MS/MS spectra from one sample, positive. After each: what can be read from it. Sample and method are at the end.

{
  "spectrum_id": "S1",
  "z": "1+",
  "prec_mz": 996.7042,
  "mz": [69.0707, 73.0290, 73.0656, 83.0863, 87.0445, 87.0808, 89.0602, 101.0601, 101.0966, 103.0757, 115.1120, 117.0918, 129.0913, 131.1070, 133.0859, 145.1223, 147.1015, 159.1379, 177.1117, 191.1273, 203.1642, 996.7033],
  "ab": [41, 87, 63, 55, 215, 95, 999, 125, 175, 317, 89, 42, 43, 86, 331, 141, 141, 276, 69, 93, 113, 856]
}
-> By mass alone: 145.1223 C8H17O2+, 133.0859 C6H13O3+, 131.1070 C7H15O2+, 115.1120 C7H15O+, 103.0757 C5H11O2+, 101.0966 C6H13O+, 101.0601 C5H9O2+, 89.0602 C4H9O2+, 87.0808 C5H11O+, 87.0445 C4H7O2+, 83.0863 C6H11+, 73.0656 C4H9O+, 73.0290 C3H5O2+. Possible markers: 133.0859 (polyethylene glycol unit), 89.0602 (polyethylene glycol unit). Observed at 2.2 min.

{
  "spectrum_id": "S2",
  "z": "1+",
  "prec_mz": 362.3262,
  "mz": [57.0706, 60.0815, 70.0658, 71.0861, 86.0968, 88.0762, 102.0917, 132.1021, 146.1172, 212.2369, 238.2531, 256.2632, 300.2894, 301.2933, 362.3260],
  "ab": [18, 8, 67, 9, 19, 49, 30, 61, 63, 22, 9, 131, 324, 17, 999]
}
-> The ion is C20H44NO4+. Observed at 2.2 min.

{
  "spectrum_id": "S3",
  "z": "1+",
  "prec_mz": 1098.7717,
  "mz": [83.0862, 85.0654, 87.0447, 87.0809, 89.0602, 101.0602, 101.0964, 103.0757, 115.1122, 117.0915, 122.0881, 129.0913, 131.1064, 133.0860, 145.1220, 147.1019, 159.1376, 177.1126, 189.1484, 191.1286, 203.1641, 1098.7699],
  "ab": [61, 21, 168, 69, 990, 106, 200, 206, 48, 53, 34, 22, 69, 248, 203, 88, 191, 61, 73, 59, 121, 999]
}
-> Best ion formula, uncertain: C53H112NO21+. Observed at 2.2 min.
Peak assignments: 83.0862 C6H11+; 87.0447 C4H7O2+; 87.0809 C5H11O+; 89.0602 C4H9O2+; 101.0602 C5H9O2+; 101.0964 C6H13O+; 103.0757 C5H11O2+; 115.1122 C7H15O+; 117.0915 C6H13O2+; 131.1064 C7H15O2+; 133.0860 C6H13O3+; 145.1220 C8H17O2+; 147.1019 C7H15O3+; 159.1376 C9H19O2+; 177.1126 C8H17O4+; 189.1484 C10H21O3+; 191.1286 C9H19O4+; 203.1641 C11H23O3+; 1098.7699 precursor

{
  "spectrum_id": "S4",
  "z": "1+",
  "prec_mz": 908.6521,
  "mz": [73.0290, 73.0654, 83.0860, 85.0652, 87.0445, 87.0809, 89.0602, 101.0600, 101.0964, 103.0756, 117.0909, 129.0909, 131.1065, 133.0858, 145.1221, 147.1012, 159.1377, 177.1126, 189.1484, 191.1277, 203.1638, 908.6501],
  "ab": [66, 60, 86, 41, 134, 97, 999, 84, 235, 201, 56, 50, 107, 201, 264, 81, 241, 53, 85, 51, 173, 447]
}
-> By mass alone: 117.0909 C6H13O2+, 103.0756 C5H11O2+, 101.0964 C6H13O+, 101.0600 C5H9O2+, 89.0602 C4H9O2+, 87.0809 C5H11O+, 87.0445 C4H7O2+, 83.0860 C6H11+, 73.0654 C4H9O+, 73.0290 C3H5O2+. Possible markers: 89.0602 (polyethylene glycol unit). Observed at 2.3 min.

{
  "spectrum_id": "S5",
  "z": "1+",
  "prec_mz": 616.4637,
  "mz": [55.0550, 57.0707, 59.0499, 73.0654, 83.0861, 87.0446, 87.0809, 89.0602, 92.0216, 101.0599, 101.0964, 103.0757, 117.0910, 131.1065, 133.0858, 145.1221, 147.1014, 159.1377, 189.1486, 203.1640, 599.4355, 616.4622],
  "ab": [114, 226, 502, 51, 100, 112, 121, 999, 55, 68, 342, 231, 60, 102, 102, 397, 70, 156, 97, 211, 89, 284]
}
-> Tentatively CCCCCCCCCCOCCOCCOCCOCCOCCOCCOCCOCCOCCOCCO or a related isomer (C30H62O11, [M+NH4]+). Observed at 2.3 min.
Peak assignments: 55.0550 C4H7+; 57.0707 C4H9+; 59.0499 C3H7O+; 73.0654 C4H9O+; 83.0861 C6H11+; 87.0446 C4H7O2+; 87.0809 C5H11O+; 89.0602 C4H9O2+; 101.0599 C5H9O2+; 101.0964 C6H13O+; 103.0757 C5H11O2+; 117.0910 C6H13O2+; 131.1065 C7H15O2+; 133.0858 C6H13O3+; 145.1221 C8H17O2+; 147.1014 C7H15O3+; 159.1377 C9H19O2+; 189.1486 C10H21O3+; 203.1640 C11H23O3+; 616.4622 precursor

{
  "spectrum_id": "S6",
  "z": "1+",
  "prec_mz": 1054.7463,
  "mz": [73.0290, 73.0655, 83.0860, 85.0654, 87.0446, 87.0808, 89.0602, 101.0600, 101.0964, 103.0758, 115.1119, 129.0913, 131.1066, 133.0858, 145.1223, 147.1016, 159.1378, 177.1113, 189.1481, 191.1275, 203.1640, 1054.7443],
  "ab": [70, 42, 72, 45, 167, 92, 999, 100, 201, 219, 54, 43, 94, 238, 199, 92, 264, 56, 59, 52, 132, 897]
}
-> By mass alone: 147.1016 C7H15O3+, 145.1223 C8H17O2+, 133.0858 C6H13O3+, 131.1066 C7H15O2+, 115.1119 C7H15O+, 103.0758 C5H11O2+, 101.0964 C6H13O+, 101.0600 C5H9O2+, 89.0602 C4H9O2+, 87.0808 C5H11O+, 87.0446 C4H7O2+, 83.0860 C6H11+, 73.0290 C3H5O2+. Possible markers: 133.0858 (polyethylene glycol unit), 89.0602 (polyethylene glycol unit). Observed at 2.3 min.

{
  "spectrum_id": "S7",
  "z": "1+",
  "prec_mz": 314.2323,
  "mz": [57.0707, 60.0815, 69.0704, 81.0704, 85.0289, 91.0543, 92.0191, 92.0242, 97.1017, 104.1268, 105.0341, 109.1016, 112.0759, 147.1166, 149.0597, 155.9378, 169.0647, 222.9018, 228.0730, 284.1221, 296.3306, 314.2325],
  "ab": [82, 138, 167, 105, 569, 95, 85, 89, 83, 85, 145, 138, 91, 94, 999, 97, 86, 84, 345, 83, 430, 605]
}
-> Best ion formula, uncertain: C17H32NO4+. A better scan would help confirm this. Observed at 2.3 min.
Peak assignments: 57.0707 C4H9+; 60.0815 C3H10N+; 69.0704 C5H9+; 81.0704 C6H9+; 85.0289 C4H5O2+; 91.0543 C7H7+; 97.1017 C7H13+; 105.0341 C7H5O+; 109.1016 C8H13+; 112.0759 C6H10NO+; 147.1166 C11H15+; 149.0597 C9H9O2+; 314.2325 precursor

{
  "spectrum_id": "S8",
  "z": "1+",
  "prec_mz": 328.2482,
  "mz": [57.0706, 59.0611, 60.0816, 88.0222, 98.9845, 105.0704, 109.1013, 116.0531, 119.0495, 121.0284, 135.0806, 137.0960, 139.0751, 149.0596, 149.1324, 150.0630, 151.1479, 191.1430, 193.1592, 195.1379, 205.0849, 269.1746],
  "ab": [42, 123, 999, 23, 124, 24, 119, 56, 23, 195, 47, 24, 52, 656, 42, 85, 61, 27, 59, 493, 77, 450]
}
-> Best ion formula, uncertain: C18H34NO4+. Observed at 2.3 min.
Peak assignments: 57.0706 C4H9+; 60.0816 C3H10N+; 109.1013 C8H13+; 121.0284 C7H5O2+; 135.0806 C9H11O+; 139.0751 C8H11O2+; 149.0596 C9H9O2+; 149.1324 C11H17+; 151.1479 C11H19+; 193.1592 C13H21O+; 195.1379 C12H19O2+

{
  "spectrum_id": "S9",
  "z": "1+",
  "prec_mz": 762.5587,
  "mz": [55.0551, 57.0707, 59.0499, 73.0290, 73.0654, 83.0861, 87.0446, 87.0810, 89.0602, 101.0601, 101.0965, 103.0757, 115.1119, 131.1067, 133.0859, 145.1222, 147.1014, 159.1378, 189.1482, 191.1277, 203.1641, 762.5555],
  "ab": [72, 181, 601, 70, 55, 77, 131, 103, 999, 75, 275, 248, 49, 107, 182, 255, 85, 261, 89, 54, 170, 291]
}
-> Best ion formula, uncertain: C37H80NO14+. Observed at 2.3 min.
Peak assignments: 55.0551 C4H7+; 57.0707 C4H9+; 59.0499 C3H7O+; 73.0290 C3H5O2+; 73.0654 C4H9O+; 83.0861 C6H11+; 87.0446 C4H7O2+; 87.0810 C5H11O+; 89.0602 C4H9O2+; 101.0601 C5H9O2+; 101.0965 C6H13O+; 103.0757 C5H11O2+; 115.1119 C7H15O+; 131.1067 C7H15O2+; 133.0859 C6H13O3+; 145.1222 C8H17O2+; 147.1014 C7H15O3+; 159.1378 C9H19O2+; 189.1482 C10H21O3+; 191.1277 C9H19O4+; 203.1641 C11H23O3+; 762.5555 precursor

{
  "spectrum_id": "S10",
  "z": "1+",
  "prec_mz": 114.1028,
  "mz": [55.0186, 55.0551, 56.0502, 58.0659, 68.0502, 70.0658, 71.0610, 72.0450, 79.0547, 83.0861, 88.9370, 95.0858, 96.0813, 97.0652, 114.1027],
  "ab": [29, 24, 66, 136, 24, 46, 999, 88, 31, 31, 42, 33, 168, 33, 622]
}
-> Ion C5H12N3+, likely [M+H]+ of C5H11N3; structure open. Observed at 2.3 min.
Peak assignments: 56.0502 C3H6N+; 58.0659 C3H8N+; 70.0658 C4H8N+; 71.0610 C3H7N2+; 114.1027 precursor

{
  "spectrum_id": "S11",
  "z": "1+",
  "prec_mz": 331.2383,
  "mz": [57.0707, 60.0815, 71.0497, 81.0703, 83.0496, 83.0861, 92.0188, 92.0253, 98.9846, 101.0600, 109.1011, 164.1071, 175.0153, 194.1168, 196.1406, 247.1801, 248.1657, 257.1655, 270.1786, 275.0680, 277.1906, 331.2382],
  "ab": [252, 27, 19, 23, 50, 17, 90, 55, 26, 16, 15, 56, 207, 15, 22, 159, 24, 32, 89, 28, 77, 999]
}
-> Ion C20H31N2O2+, likely [M+H]+ of C20H30N2O2; structure open. Observed at 2.3 min.

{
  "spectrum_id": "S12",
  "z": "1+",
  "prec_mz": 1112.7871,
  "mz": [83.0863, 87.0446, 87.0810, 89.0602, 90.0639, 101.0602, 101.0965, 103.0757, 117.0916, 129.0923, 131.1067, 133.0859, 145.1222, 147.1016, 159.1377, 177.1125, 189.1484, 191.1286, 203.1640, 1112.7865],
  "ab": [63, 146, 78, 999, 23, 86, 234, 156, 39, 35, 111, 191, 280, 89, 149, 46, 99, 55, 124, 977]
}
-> By mass alone: 147.1016 C7H15O3+, 133.0859 C6H13O3+, 131.1067 C7H15O2+, 103.0757 C5H11O2+, 101.0965 C6H13O+, 101.0602 C5H9O2+, 89.0602 C4H9O2+, 87.0810 C5H11O+, 87.0446 C4H7O2+, 83.0863 C6H11+. Possible markers: 133.0859 (polyethylene glycol unit), 89.0602 (polyethylene glycol unit). Observed at 2.3 min.

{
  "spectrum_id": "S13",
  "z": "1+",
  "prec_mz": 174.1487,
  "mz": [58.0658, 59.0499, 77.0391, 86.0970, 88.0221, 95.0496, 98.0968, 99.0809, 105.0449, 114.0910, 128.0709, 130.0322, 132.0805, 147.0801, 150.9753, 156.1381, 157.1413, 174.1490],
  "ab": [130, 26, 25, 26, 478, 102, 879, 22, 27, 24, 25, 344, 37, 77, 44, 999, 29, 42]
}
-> The ion is C9H20NO2+. Observed at 2.3 min.
Peak assignments: 58.0658 C3H8N+; 95.0496 C6H7O+; 98.0968 C6H12N+; 156.1381 C9H18NO+; 174.1490 precursor
Possible structures for C9H21NO3 [M+H-H2O]+ (probability): 30% Triisopropanolamine, CC(O)CN(CC(C)O)CC(C)O; 70% something else

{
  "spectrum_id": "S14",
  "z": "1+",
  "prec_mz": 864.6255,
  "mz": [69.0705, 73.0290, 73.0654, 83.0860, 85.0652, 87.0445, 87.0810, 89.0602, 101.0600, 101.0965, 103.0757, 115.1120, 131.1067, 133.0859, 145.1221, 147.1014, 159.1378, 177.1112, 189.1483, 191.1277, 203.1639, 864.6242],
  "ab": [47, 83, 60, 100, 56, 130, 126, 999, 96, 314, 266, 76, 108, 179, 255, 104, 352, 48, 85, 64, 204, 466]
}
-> By mass alone: 133.0859 C6H13O3+, 131.1067 C7H15O2+, 115.1120 C7H15O+, 103.0757 C5H11O2+, 101.0965 C6H13O+, 101.0600 C5H9O2+, 89.0602 C4H9O2+, 87.0810 C5H11O+, 87.0445 C4H7O2+, 85.0652 C5H9O+, 83.0860 C6H11+, 73.0654 C4H9O+, 73.0290 C3H5O2+. Possible markers: 133.0859 (polyethylene glycol unit), 89.0602 (polyethylene glycol unit). Observed at 2.3 min.

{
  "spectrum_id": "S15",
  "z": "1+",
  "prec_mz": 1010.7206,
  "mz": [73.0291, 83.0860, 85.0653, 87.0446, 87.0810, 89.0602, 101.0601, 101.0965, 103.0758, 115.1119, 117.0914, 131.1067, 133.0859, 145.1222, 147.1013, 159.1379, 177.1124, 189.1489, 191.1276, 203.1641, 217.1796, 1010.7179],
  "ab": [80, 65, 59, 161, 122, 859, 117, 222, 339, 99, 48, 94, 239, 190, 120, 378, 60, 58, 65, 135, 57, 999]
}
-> By mass alone: 133.0859 C6H13O3+, 131.1067 C7H15O2+, 117.0914 C6H13O2+, 115.1119 C7H15O+, 103.0758 C5H11O2+, 101.0965 C6H13O+, 101.0601 C5H9O2+, 89.0602 C4H9O2+, 87.0810 C5H11O+, 87.0446 C4H7O2+, 85.0653 C5H9O+, 83.0860 C6H11+, 73.0291 C3H5O2+. Possible markers: 133.0859 (polyethylene glycol unit), 89.0602 (polyethylene glycol unit). Observed at 2.3 min.

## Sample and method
Species: Homo sapiens
Mass spectrometer: Q-Exactive MS
Study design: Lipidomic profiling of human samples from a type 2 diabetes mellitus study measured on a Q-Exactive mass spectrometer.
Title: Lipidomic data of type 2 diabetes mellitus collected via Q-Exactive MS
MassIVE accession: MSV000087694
